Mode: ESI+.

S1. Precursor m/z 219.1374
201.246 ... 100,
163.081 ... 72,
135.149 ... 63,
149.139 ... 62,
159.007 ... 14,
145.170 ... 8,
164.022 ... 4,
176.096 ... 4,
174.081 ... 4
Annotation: Unknown. Observed at 17.2 min.

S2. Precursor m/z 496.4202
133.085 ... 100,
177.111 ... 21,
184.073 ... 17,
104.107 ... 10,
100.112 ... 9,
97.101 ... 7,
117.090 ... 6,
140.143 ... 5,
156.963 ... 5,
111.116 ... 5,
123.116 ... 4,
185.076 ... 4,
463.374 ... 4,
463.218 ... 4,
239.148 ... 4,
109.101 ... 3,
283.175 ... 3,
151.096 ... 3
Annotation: Ion C26H58NO7+, likely [M+NH4]+ of C26H54O7; structure open. Observed at 17.8 min.
Annotated peaks: 123.116 C9H15+; 117.090 C6H13O2+; 111.116 C8H15+; 97.101 C7H13+
Chance of each structure for C26H54O7 [M+NH4]+: 3,6,9,12,15,18-Hexaoxadotriacontan-1-ol, CCCCCCCCCCCCCCOCCOCCOCCOCCOCCOCCO, p=31%; not listed, p=69%

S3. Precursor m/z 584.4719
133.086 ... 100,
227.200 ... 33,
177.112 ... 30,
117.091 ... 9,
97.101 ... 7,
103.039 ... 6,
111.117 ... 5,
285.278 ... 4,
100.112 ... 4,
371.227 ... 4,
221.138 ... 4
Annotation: [M+NH4]+ of C30H62O9; a weak lead is CCCCCCCCCCCCCCOCCOCCOCCOCCOCCOCCOCCOCCO or something close to it. Class: Organooxygen compounds. Observed at 17.9 min.
Annotated peaks: 227.200 C14H27O2+; 177.112 C8H17O4+; 133.086 C6H13O3+; 117.091 C6H13O2+; 111.117 C8H15+; 103.039 C4H7O3+; 97.101 C7H13+
Chance of each structure for C30H62O9 [M+NH4]+: CCCCCCCCCCCCCCOCCOCCOCCOCCOCCOCCOCCOCCO, p=34%; not listed, p=66%

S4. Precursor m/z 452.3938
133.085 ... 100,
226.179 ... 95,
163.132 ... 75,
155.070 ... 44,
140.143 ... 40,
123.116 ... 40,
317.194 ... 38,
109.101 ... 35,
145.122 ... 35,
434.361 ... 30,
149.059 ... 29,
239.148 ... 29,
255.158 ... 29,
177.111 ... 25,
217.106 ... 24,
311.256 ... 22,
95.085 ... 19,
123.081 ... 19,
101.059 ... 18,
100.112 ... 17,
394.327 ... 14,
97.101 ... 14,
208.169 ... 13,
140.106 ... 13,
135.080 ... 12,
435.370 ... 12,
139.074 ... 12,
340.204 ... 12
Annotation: Ion formula probably C24H54NO6+. Observed at 17.9 min.
Annotated peaks: 239.148 C10H23O6+; 226.179 C13H24NO2+; 208.169 C13H22NO+; 163.132 C8H19O3+; 155.070 C8H11O3+; 145.122 C8H17O2+; 139.074 C8H11O2+; 135.080 C9H11O+; 123.116 C9H15+; 123.081 C8H11O+; 109.101 C8H13+; 101.059 C5H9O2+; 97.101 C7H13+; 95.085 C7H11+

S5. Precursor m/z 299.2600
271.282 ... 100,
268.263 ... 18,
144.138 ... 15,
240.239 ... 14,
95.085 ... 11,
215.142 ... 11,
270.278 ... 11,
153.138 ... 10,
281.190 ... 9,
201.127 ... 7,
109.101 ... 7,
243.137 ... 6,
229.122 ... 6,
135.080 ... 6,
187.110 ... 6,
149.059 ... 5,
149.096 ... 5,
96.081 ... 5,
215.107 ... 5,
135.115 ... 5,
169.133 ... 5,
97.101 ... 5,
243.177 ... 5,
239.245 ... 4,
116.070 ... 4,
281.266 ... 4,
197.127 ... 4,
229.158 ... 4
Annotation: Fragments with one fitting formula: 96.081 C6H10N+, 95.085 C7H11+. Observed at 18.0 min.

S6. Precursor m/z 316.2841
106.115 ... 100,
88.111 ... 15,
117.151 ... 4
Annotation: Ion formula probably C18H38NO3+. Some main peaks are unassigned, so the spectrum may be mixed. Observed at 18.1 min.

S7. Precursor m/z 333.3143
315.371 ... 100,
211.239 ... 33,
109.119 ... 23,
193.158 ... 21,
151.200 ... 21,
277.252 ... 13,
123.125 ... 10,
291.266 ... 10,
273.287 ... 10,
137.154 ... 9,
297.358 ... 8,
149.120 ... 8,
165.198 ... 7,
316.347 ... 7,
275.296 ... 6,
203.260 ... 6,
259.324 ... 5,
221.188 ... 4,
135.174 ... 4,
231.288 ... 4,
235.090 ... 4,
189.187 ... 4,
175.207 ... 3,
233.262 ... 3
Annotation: Ion formula probably C23H41O+. This ion alone may not settle the call. Some main peaks are unassigned, so the spectrum may be mixed. Observed at 18.5 min.

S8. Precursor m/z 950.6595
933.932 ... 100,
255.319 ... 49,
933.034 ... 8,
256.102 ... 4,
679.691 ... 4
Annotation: The ion is C46H96NO18+. A better scan would help confirm this. Some main peaks are unassigned, so the spectrum may be mixed. Observed at 18.9 min.

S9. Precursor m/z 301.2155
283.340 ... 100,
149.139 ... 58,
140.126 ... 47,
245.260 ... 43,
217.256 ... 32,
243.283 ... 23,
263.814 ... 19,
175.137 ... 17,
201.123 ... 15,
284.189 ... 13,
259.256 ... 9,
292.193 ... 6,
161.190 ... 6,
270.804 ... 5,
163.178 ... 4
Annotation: The ion is C20H29O2+. A better scan would help confirm this. Some main peaks are unassigned, so the spectrum may be mixed. Observed at 18.9 min.

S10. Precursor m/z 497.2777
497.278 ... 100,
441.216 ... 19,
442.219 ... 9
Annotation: Tentatively bis(2,4-ditert-butylphenyl) hydrogen phosphate, CC(C)(C)c1ccc(OP(=O)(O)Oc2ccc(C(C)(C)C)cc2C(C)(C)C)c(C(C)(C)C)c1 (C28H43O4P, [M+Na]+). This ion alone may not settle the call. Observed at 19.2 min.
Annotated peaks: 497.278 precursor; 441.216 C24H35NaO4P+ (loss of C4H8)

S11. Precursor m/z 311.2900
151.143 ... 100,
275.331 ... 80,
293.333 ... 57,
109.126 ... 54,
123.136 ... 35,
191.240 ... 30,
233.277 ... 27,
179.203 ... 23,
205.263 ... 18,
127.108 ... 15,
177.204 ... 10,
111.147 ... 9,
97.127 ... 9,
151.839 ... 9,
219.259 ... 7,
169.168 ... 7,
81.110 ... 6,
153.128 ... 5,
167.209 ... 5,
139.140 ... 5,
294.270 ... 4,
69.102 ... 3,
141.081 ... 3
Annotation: Not annotated. Observed at 19.4 min.

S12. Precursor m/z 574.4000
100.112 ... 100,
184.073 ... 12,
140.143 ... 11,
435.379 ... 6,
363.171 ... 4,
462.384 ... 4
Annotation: Fragments with one fitting formula: 140.143 C9H18N+, 100.112 C6H14N+. Ranked ion formulas (unconfirmed): C34H57NO4P+ (score 0.24, explains 77%). Observed at 19.5 min.

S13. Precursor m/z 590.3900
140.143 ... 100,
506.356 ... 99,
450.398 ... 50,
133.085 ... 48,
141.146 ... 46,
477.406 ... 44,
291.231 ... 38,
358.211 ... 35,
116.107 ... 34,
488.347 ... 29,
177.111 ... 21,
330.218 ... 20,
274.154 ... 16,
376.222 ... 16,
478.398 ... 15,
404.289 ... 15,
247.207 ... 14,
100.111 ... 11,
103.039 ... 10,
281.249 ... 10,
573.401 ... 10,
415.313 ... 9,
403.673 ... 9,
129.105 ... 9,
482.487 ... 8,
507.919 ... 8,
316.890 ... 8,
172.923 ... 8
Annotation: Fragments with one fitting formula: 140.143 C9H18N+, 103.039 C4H7O3+, 100.111 C6H14N+. Observed at 19.5 min.

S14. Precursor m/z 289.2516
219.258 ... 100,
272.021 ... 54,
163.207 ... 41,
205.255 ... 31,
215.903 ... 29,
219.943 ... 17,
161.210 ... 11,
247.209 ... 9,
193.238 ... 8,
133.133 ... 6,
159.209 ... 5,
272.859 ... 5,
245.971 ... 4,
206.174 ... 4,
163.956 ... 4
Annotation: The ion is C20H33O+. A better scan would help confirm this. Some main peaks are unassigned, so the spectrum may be mixed. Observed at 20.0 min.

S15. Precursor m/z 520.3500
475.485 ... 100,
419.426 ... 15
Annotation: Ion formula probably C30H51NO4P+. A better scan would help confirm this. Some main peaks are unassigned, so the spectrum may be mixed. Observed at 20.1 min.

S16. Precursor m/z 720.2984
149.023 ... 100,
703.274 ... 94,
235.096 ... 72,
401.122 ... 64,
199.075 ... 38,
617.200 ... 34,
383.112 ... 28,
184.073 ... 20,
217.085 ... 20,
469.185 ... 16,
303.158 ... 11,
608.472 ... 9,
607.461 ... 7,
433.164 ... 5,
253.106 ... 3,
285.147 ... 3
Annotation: Ion formula probably C39H46NO12+. Observed at 20.2 min.
Annotated peaks: 703.274 C39H43O12+ (loss of NH3); 617.200 C34H33O11+; 469.185 C26H29O8+; 433.164 C26H25O6+; 401.122 C21H21O8+; 383.112 C21H19O7+; 303.158 C18H23O4+; 235.096 C13H15O4+; 217.085 C13H13O3+; 199.075 C13H11O2+; 184.073 C9H12O4+•; 149.023 C8H5O3+

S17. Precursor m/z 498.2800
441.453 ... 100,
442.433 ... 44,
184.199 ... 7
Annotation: Ion formula probably C22H45NO9P+. Observed at 20.3 min.

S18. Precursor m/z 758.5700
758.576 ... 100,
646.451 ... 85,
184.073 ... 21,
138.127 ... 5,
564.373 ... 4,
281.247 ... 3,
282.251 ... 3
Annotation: Fragments with one fitting formula: 138.127 C9H16N+. Ranked ion formulas (unconfirmed): C42H80NO10+ (score 0.18, explains 93%). Observed at 20.9 min.

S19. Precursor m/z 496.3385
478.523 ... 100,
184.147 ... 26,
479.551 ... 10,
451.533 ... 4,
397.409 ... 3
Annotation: Ion formula probably C24H51NO7P+. Some main peaks are unassigned, so the spectrum may be mixed. Observed at 20.9 min.

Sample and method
Sample origin: Homo sapiens
Instrument: LTQ Orbitrap Velos
Preparation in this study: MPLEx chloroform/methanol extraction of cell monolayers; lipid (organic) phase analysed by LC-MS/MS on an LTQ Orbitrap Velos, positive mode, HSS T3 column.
Sample metadata: time: 24 h; treatment: icMERS-CoV infection; material: primary human airway epithelial cells; method: lipidomics LC-MS/MS positive mode, HSS T3 column, LTQ Orbitrap Velos
Dataset: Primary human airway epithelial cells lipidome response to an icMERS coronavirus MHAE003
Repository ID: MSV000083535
